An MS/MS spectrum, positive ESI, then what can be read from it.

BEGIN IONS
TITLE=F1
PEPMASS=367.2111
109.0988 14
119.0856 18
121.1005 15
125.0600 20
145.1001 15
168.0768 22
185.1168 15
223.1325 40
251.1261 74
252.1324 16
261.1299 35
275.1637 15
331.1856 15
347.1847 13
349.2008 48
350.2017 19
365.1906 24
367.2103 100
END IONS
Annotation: Tentative composition C20H31O6+. Estimated probability 0.84. RT 169 s.

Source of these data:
Source: Cyanobacteria
Instrument: maXis
Study: Cyanobacteria Plate 32 33 34
Keywords: cyanobacterial extracts
MassIVE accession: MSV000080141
